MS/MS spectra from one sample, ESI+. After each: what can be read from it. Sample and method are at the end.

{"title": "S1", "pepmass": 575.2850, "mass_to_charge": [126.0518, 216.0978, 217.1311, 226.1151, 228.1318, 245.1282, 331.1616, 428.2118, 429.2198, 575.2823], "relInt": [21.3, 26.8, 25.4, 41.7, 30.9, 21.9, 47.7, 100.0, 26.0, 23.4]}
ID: Tentatively NC(=O)CCC(NC(=O)C1CCCN1C(=O)C1CCCN1C(=O)C(N)Cc1ccccc1)C(=O)NC(CO)C(=O)O or a related isomer (C27H38N6O8, [M+H]+). A better scan would help confirm this. (p = 0.66). Retention time: 119 s.
Assigned peaks: 575.2823 C27H39N6O8+ precursor; 429.2198 C20H33N2O8+; 331.1616 C13H23N4O6+; 245.1282 C14H17N2O2+; 228.1318 C5H18N5O5+; 226.1151 C5H16N5O5+; 216.0978 C8H14N3O4+
Chance of each structure for C27H38N6O8 [M+H]+: NC(=O)CCC(NC(=O)C1CCCN1C(=O)C1CCCN1C(=O)C(N)Cc1ccccc1)C(=O)NC(CO)C(=O)O, p=0.66; other, p=0.34

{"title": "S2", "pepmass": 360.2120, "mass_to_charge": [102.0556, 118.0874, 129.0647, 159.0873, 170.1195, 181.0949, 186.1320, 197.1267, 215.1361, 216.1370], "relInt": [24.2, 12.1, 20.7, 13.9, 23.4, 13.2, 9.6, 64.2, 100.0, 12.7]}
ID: Best ion formula, uncertain: C16H30N3O6+. A better scan would help confirm this. Retention time: 122 s.

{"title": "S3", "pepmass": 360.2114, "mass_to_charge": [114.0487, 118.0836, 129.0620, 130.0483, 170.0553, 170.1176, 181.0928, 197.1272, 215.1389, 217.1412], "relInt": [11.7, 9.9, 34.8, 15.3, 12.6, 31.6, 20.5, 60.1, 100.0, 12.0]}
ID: Best ion formula, uncertain: C16H30N3O6+. A better scan would help confirm this. (p = 0.72). Retention time: 123 s.
Assigned peaks: 215.1389 C10H19N2O3+; 197.1272 C10H17N2O2+; 170.1176 C9H16NO2+; 170.0553 C6H8N3O3+
Chance of each structure for C16H29N3O6 [M+H]+: Glu-Ile-Val, CCC(C)C(NC(=O)C(N)CCC(=O)O)C(=O)NC(C(=O)O)C(C)C, p=0.09; Leu-Glu-Val, CC(C)CC(N)C(=O)NC(CCC(=O)O)C(=O)NC(C(=O)O)C(C)C, p=0.03; Ile-Glu-Val, CCC(C)C(N)C(=O)NC(CCC(=O)O)C(=O)NC(C(=O)O)C(C)C, p=0.03; other, p=0.85

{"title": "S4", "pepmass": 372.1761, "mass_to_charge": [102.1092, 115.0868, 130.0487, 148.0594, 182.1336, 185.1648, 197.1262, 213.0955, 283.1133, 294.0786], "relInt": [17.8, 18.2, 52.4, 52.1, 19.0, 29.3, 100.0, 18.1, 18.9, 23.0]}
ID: Best ion formula, uncertain: C16H26N3O7+. (p = 0.58). Retention time: 127 s.
Assigned peaks: 185.1648 C10H21N2O+; 148.0594 C5H10NO4+; 130.0487 C5H8NO3+; 115.0868 C5H11N2O+

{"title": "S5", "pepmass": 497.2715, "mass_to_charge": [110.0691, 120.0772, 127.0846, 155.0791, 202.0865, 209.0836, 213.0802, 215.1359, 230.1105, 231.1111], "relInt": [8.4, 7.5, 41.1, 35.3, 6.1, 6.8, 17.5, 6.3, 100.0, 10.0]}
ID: Best ion formula, uncertain: C22H37N6O7+. (p = 0.58). Retention time: 128 s.
Assigned peaks: 202.0865 C12H12NO2+; 120.0772 C3H10N3O2+
Chance of each structure for C22H36N6O7 [M+H]+: CCC(C)C(NC(=O)C1CCCN1C(=O)CN)C(=O)N1CCCC1C(=O)NC(CC(N)=O)C(=O)O, p=0.37; other, p=0.63

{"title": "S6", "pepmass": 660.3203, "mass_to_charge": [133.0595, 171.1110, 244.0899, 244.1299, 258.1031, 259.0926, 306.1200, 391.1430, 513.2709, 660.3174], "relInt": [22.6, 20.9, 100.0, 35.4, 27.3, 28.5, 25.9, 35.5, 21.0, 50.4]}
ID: Ion C27H46N7O12+, likely [M+H]+ of C27H45N7O12; structure open. (p = 0.80). Retention time: 130 s.

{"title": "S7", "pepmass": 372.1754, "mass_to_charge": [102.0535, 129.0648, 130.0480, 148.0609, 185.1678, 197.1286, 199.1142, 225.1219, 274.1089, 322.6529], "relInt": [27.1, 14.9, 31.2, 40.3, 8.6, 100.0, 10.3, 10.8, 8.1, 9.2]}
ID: Ion C16H26N3O7+, likely [M+H]+ of C16H25N3O7; structure open. A better scan would help confirm this. (p = 0.83). Retention time: 131 s.
Assigned peaks: 274.1089 C15H16NO4+ loss of CH10N2O3; 225.1219 C11H17N2O3+; 197.1286 C10H17N2O2+; 148.0609 C5H10NO4+; 129.0648 C5H9N2O2+
Chance of each structure for C16H25N3O7 [M+H]+: CC(C)CC(NC(=O)C1CCC(=O)N1)C(=O)NC(CCC(=O)O)C(=O)O (in silico), p=0.10; CCC(C)C(NC(=O)C1CCC(=O)N1)C(=O)NC(CCC(=O)O)C(=O)O (in silico), p=0.03; other, p=0.87

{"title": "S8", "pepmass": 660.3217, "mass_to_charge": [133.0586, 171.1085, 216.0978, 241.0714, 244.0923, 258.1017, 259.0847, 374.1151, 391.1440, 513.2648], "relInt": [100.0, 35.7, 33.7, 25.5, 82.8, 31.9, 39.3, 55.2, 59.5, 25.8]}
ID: Ion C27H46N7O12+, likely [M+H]+ of C27H45N7O12; structure open. A better scan would help confirm this. (p = 0.78). Retention time: 133 s.
Assigned peaks: 374.1151 C9H20N5O11+; 258.1017 C17H12N3+

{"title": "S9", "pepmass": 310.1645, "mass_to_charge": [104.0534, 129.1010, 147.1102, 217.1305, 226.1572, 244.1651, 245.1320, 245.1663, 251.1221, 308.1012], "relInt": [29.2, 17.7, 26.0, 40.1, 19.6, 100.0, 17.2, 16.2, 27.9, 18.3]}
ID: Formula candidates: C16H24NO5+ (score 0.44, explains 44%). Retention time: 166 s.

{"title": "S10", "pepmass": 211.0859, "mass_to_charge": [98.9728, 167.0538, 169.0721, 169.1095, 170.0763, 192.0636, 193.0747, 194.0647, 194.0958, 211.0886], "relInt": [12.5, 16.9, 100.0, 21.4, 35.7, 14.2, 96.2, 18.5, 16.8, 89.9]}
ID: Ion C13H11N2O+, likely [M+H]+ of C13H10N2O; structure open. Much of the strong signal is not assigned to this ion. Retention time: 271 s.

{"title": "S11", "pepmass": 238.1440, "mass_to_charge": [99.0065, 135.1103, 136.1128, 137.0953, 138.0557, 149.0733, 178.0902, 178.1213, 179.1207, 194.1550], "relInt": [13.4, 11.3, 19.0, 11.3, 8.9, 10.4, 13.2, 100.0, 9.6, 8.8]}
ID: Ion C13H20NO3+, likely [M+H]+ of C13H19NO3; structure open. (p = 0.71). Retention time: 278 s.
Assigned peaks: 194.1550 C12H20NO+ loss of CO2; 178.1213 C11H16NO+ loss of C2H4O2; 138.0557 C7H8NO2+; 137.0953 C9H13O+; 136.1128 C9H14N+; 99.0065 C4H3O3+

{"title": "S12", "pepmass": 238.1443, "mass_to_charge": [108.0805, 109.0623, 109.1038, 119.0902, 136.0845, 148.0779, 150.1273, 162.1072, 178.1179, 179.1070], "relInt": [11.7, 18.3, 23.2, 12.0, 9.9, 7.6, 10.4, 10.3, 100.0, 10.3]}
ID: The ion is C13H20NO3+. A better scan would help confirm this. Much of the strong signal is not assigned to this ion. Retention time: 281 s.

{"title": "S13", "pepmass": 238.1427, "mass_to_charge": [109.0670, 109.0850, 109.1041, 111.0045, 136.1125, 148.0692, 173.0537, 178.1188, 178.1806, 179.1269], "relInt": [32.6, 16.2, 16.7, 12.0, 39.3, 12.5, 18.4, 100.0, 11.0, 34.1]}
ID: The ion is C13H20NO3+. A better scan would help confirm this. Much of the strong signal is not assigned to this ion. Retention time: 282 s.

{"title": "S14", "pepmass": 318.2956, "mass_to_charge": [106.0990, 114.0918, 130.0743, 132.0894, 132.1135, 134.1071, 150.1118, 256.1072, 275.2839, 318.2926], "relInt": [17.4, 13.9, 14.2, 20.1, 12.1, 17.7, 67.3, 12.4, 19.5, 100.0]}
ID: No annotation. Retention time: 290 s.

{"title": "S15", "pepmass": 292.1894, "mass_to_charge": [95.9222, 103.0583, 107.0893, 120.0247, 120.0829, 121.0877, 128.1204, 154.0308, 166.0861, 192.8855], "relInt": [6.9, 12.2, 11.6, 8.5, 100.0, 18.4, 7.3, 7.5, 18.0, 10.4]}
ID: Best ion formula, uncertain: C17H26NO3+. A better scan would help confirm this. Much of the strong signal is not assigned to this ion. Retention time: 315 s.

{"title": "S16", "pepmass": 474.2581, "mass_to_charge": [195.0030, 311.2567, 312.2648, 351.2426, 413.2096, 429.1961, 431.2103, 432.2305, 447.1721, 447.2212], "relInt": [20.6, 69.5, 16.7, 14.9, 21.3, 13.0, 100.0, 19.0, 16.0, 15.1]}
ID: The ion is C21H42NNaO7P+. Much of the strong signal is not assigned to this ion. Retention time: 336 s.

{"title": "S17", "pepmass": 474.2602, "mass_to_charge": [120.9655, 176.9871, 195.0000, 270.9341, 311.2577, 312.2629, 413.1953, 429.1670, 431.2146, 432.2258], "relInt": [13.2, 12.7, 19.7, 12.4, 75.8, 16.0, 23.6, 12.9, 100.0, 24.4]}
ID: Probably LPE 16:1, C21H42NO7P, as [M+Na]+. (p = 0.75). Retention time: 338 s.
Assigned peaks: 431.2146 C19H37NaO7P+ loss of C2H5N

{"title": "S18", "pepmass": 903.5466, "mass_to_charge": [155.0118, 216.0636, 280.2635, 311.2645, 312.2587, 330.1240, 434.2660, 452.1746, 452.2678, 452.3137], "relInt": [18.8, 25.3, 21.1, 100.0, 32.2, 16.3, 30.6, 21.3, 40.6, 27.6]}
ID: Best ion formula, uncertain: C42H85N2O14P2+. A better scan would help confirm this. (p = 0.80). Retention time: 338 s.
Assigned peaks: 280.2635 C18H34NO+; 216.0636 C5H15NO6P+

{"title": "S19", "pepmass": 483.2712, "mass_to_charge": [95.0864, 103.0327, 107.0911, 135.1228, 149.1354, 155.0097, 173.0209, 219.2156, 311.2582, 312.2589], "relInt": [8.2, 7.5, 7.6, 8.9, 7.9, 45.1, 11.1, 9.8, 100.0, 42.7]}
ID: Ion C22H44O9P+, likely [M+H]+ of C22H43O9P; structure open. Likely class: Glycerophospholipids. A better scan would help confirm this. (p = 0.92). Retention time: 343 s.
Assigned peaks: 311.2582 C19H35O3+; 173.0209 C3H10O6P+; 155.0097 C3H8O5P+; 95.0864 C7H11+

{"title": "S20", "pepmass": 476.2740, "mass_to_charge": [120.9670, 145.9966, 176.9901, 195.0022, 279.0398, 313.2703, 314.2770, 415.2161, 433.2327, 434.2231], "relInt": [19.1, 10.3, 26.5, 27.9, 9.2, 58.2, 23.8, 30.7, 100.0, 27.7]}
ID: A weak lead: LPE 16:0, C21H44NO7P, [M+Na]+. Retention time: 359 s.

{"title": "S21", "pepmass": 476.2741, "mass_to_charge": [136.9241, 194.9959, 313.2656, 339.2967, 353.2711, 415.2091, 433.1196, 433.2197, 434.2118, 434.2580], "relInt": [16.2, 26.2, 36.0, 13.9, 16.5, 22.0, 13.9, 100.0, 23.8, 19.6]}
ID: A weak lead: LPE 16:0, C21H44NO7P, [M+Na]+. A better scan would help confirm this. (p = 0.54). Retention time: 360 s.

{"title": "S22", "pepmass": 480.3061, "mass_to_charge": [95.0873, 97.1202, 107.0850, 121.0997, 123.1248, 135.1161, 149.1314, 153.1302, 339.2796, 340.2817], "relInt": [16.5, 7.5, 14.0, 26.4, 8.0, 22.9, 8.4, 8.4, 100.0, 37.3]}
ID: Best ion formula, uncertain: C23H47NO7P+. Likely class: Glycerophospholipids. (p = 0.75). Retention time: 362 s.
Assigned peaks: 149.1314 C11H17+; 135.1161 C10H15+; 107.0850 C8H11+

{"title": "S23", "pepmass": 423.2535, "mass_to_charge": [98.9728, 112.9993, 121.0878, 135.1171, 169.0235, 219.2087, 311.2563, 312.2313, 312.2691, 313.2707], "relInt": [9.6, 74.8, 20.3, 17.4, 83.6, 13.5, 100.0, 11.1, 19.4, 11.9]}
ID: Ion C20H40O7P+, likely [M+H]+ of C20H39O7P; structure open. Likely class: Glycerophospholipids. A better scan would help confirm this. (p = 0.81). Retention time: 363 s.
Assigned peaks: 311.2563 C19H35O3+; 135.1171 C10H15+; 112.9993 CH6O4P+
Chance of each structure for C20H39O7P [M+H]+: CCCCCCC=CCCCCCCCC(=O)OCC(O)COP(=O)(O)OC (in silico), p=0.13; other, p=0.87

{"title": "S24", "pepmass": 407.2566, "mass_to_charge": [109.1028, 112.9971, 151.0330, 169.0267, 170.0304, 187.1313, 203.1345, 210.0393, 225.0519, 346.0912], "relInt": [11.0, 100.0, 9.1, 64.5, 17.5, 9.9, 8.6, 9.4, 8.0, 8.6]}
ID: Best ion formula, uncertain: C20H40O6P+. A better scan would help confirm this. Much of the strong signal is not assigned to this ion. Retention time: 393 s.

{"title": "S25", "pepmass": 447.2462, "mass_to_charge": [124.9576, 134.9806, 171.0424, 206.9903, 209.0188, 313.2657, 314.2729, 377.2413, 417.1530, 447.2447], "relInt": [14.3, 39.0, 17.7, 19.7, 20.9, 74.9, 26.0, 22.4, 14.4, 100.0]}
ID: Tentatively CCCCCCCCCCCCCCCC(=O)OCC(O)COP(=O)(O)OC or a related isomer (C20H41O7P, [M+Na]+). A better scan would help confirm this. (p = 0.57). Retention time: 395 s.
Assigned peaks: 447.2447 C20H41NaO7P+ precursor; 377.2413 C17H39NaO5P+ loss of C3H2O2; 209.0188 C4H11NaO6P+; 134.9806 CH5NaO4P+
Chance of each structure for C20H41O7P [M+Na]+: CCCCCCCCCCCCCCCC(=O)OCC(O)COP(=O)(O)OC, p=0.57; other, p=0.43

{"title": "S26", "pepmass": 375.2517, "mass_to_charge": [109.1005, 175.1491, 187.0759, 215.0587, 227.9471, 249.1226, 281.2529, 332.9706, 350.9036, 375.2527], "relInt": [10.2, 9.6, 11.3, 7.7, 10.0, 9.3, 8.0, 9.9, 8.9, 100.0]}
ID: Best ion formula, uncertain: C21H36NaO4+. This ion alone may not settle the call. Retention time: 396 s.

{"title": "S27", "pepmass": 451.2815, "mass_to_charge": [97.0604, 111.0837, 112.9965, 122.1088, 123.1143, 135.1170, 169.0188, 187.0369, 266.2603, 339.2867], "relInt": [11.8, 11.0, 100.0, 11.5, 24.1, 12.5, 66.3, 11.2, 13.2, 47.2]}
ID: Best ion formula, uncertain: C22H44O7P+. A better scan would help confirm this. Retention time: 401 s.

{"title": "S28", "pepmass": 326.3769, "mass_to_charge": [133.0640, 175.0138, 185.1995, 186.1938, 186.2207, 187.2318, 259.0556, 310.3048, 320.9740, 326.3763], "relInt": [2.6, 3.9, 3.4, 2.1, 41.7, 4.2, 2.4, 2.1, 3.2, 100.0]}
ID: Tentatively Didecyl-dimethylammonium, CCCCCCCCCC[N+](C)(C)CCCCCCCCCC or a related isomer (C22H48N, [M]+). Likely class: Organonitrogen compounds. (p = 0.56). Retention time: 413 s.
Assigned peaks: 326.3763 C22H48N+ precursor; 186.2207 C12H28N+
Chance of each structure for C22H48N [M]+: Didecyl-dimethylammonium, CCCCCCCCCC[N+](C)(C)CCCCCCCCCC, p=0.56; other, p=0.44

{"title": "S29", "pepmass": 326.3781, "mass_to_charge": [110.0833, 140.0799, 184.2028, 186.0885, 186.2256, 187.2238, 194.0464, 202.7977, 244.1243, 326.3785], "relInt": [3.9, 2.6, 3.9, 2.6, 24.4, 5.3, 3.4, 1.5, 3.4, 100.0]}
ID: Tentatively Didecyl-dimethylammonium, CCCCCCCCCC[N+](C)(C)CCCCCCCCCC or a related isomer (C22H48N, [M]+). Retention time: 414 s.

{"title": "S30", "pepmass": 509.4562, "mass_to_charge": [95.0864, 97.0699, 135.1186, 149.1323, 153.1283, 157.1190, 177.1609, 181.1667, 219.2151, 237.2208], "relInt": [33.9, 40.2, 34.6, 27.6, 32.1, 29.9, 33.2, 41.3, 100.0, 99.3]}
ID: The ion is C32H61O4+. Much of the strong signal is not assigned to this ion. Retention time: 436 s.

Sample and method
Source: Vibrio mediterranei and Vibrio coralliilyticus
Instrument: maXis
Sample metadata: setting: 20 °C; treatment: coculture; material: bacterial culture; method: C18 reversed phase, ESI positive, maXis Q-TOF
Study: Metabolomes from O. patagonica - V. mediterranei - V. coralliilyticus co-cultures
Tags: Coral, vibrio, Coral bleaching
Repository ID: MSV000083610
